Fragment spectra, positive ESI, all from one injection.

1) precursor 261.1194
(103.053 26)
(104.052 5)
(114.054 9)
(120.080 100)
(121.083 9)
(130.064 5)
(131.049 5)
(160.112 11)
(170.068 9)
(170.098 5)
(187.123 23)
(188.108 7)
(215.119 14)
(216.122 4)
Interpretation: [M+H]+ of C14H16N2O3; best candidate, uncertain: cyclo(Phe-4-Hyp), O=C1C(Cc2ccccc2)N=C(O)C2CC(O)CN12. Likely class: Carboxylic acids and derivatives. Estimated probability 0.52. tR 285 s.
Peak formulas, by exact mass: 103.053: C8H7+ (loss of C6H10N2O3); 114.054: C5H8NO2+ (loss of C9H9NO); 120.080: C8H10N+ (loss of C6H7NO3); 130.064: C9H8N+ (loss of C5H9NO3); 131.049: C9H7O+ (loss of C5H10N2O2); 160.112: C11H14N+ (loss of C3H3NO3); 187.123: C12H15N2+ (loss of C2H2O3); 188.108: C12H14NO+ (loss of C2H3NO2); 215.119: C13H15N2O+ (loss of CH2O2)
Structure candidates for C14H16N2O3 [M+H]+, most likely first: cyclo(Phe-4-Hyp), O=C1C(Cc2ccccc2)N=C(O)C2CC(O)CN12 (0.52); cyclo(-L-Phe-D-6-Hyp), O=C1C(Cc2ccccc2)N=C(O)C2(O)CCCN12 (0.12); 3S-hydroxylcyclo(S-Pro-S-Phe), O=C1NC(Cc2ccccc2)C(=O)N2C(O)CCC12 (0.07); O=C1NC(Cc2ccccc2)C(=O)N2CCC(O)C12 (0.04); none of these (0.25)

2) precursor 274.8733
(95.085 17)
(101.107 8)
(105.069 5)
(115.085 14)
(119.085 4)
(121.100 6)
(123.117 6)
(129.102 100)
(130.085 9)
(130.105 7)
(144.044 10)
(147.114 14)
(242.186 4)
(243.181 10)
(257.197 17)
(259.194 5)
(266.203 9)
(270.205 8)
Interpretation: Formula: undetermined. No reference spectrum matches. tR 392 s.

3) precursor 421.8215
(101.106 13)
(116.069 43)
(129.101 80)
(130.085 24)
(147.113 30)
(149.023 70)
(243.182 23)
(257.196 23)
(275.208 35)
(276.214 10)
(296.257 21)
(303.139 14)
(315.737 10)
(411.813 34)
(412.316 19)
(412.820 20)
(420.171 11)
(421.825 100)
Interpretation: By mass alone: 116.069 C5H10NO2+, 101.106 C5H13N2+. Formula: undetermined. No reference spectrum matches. tR 354 s.

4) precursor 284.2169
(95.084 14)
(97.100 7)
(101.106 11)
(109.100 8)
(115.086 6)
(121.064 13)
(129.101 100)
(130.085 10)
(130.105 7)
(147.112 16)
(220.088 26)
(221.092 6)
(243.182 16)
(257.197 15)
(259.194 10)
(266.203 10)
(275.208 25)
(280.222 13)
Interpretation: By mass alone: 101.106 C5H13N2+, 97.100 C7H13+. Formula: undetermined. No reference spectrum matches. tR 374 s.

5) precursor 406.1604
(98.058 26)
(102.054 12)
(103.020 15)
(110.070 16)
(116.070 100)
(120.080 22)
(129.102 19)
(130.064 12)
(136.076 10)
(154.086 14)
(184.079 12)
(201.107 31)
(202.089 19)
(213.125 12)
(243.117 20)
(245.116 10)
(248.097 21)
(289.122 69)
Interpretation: By mass alone: 116.070 C5H10NO2+, 102.054 C4H8NO2+. Formula candidates: C16H28N3O7S+ (100% of fragment height); C20H28N3O2S2+ (100% of fragment height). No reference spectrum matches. tR 306 s.

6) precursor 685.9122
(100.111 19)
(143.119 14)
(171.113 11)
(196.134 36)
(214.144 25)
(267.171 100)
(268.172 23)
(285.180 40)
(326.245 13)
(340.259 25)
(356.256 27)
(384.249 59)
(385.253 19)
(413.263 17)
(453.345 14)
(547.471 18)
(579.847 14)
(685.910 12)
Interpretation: By mass alone: 143.119 C7H15N2O+, 100.111 C6H14N+. Formula: undetermined. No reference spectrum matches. tR 624 s.

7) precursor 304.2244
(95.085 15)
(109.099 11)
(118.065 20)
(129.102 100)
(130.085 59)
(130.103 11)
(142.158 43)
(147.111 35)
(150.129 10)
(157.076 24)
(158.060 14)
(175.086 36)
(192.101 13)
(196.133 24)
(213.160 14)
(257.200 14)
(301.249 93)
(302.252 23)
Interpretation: Neutral losses: C3H9NO2 to 213.160. By mass alone: 150.129 C10H16N+, 142.158 C9H20N+. Formula: undetermined. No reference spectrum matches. tR 408 s.

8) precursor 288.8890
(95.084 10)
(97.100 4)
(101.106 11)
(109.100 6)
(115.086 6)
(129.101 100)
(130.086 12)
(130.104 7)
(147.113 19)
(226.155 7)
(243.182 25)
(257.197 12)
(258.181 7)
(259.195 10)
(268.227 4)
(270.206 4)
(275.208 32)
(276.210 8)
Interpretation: Formula: undetermined. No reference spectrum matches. tR 391 s.

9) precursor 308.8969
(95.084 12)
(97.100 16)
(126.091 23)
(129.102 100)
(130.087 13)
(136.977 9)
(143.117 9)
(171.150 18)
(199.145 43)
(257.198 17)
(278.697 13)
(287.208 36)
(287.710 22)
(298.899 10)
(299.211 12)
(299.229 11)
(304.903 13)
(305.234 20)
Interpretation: By mass alone: 97.100 C7H13+. Formula: undetermined. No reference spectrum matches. tR 424 s.

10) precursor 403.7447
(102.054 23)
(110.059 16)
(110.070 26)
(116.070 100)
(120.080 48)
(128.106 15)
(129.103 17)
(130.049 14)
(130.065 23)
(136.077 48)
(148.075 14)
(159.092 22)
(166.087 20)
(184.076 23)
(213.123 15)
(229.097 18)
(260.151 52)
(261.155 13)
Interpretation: By mass alone: 116.070 C5H10NO2+, 102.054 C4H8NO2+. Formula: undetermined. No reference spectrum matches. tR 275 s.

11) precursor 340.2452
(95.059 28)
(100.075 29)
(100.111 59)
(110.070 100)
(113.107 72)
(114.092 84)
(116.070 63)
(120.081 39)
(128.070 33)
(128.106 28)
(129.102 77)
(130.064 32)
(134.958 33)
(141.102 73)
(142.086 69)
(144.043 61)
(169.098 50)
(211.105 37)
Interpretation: By mass alone: 116.070 C5H10NO2+, 113.107 C6H13N2+, 100.111 C6H14N+. Formula: undetermined. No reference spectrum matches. tR 337 s.

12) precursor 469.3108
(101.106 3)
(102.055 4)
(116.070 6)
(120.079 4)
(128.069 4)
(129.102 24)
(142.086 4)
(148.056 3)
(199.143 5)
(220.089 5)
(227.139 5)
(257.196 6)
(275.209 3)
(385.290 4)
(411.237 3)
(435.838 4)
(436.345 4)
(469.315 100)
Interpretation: Tentatively CNC(C(=O)NC(C(=O)N(C)C(C(=O)NCCc1ccccc1)C(C)C)C(C)C)C(C)C or a related isomer (C25H42N4O3, [M+Na]+). This ion alone may not settle the call. Estimated probability 0.51. tR 396 s.
Peak formulas, by exact mass: 101.106: C5H13N2+; 102.055: C4H8NO2+; 116.070: C5H10NO2+; 128.069: C6H10NO2+; 142.086: C7H12NO2+; 411.237: C21H32N4NaO3+ (loss of C4H10); 469.315: precursor

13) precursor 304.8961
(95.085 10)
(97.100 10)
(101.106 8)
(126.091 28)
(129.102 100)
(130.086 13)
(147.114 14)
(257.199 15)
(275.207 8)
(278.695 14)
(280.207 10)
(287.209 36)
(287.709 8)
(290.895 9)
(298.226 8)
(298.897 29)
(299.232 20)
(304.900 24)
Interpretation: By mass alone: 101.106 C5H13N2+, 97.100 C7H13+. Formula: undetermined. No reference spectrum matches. tR 421 s.

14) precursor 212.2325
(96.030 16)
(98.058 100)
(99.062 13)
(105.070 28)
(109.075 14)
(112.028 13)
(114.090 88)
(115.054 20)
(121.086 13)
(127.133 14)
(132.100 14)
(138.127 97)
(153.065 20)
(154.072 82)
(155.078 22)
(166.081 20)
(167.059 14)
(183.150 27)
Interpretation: Formula: undetermined. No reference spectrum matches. tR 630 s.

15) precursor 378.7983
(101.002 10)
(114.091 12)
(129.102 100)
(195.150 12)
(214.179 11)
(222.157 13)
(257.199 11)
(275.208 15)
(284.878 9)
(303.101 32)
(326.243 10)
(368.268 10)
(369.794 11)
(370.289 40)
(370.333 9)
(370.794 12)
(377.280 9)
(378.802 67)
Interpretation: Formula: undetermined. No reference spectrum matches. tR 455 s.

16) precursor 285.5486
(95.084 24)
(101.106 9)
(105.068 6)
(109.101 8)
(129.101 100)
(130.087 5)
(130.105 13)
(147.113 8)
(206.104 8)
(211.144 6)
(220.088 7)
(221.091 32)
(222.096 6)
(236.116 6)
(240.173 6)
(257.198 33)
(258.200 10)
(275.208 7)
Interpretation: Formula: undetermined. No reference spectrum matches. tR 357 s.

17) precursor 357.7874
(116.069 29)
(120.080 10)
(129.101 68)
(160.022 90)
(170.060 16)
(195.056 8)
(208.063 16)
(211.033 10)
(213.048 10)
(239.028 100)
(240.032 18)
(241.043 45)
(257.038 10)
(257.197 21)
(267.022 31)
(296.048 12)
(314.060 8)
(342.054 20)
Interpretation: By mass alone: 116.069 C5H10NO2+. Formula: undetermined. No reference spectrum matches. tR 326 s.

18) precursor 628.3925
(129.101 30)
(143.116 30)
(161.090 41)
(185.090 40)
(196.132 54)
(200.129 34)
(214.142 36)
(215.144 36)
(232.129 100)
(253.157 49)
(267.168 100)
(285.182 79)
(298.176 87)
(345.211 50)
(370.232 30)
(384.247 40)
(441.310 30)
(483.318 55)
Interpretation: By mass alone: 161.090 C6H13N2O3+. Formula: undetermined. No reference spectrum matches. tR 518 s.

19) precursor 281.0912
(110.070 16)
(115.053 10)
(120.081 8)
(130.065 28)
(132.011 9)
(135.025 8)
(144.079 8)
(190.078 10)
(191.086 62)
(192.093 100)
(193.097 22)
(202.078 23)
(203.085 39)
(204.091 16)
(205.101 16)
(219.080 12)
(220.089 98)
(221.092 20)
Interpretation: Probably not a sample metabolite as such: calcium adduct ion, CaC14H22OCl+. Estimated probability 0.53. tR 317 s.

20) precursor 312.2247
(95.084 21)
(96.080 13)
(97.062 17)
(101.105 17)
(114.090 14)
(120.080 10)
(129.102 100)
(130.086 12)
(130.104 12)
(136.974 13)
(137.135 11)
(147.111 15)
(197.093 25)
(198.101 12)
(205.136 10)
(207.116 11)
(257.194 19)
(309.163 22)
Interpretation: By mass alone: 101.105 C5H13N2+. Formula candidates: C16H30N3O3+ (64% of fragment height). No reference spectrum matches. tR 390 s.

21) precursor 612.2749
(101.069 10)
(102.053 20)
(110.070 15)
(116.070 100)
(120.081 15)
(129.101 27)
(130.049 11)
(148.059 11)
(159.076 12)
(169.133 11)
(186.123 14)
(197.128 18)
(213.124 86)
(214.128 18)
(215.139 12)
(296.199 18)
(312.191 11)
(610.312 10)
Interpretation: By mass alone: 116.070 C5H10NO2+, 102.053 C4H8NO2+, 101.069 C4H9N2O+. Formula: undetermined. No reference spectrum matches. tR 306 s.

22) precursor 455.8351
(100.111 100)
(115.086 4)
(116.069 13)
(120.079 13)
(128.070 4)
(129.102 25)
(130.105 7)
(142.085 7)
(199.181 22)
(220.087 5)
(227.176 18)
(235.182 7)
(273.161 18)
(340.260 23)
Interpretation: By mass alone: 116.069 C5H10NO2+, 100.111 C6H14N+. Formula: undetermined. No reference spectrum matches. tR 407 s.

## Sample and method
Species: Photorhabdus or Xenorhabdus
MS platform: impact
Preparation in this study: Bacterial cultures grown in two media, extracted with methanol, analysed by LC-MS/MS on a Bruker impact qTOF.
This injection: extract: methanol; material: bacterial culture extract; method: Bruker impact qTOF LC-MS/MS
Dataset: PhotoXeno Thai screen
Repository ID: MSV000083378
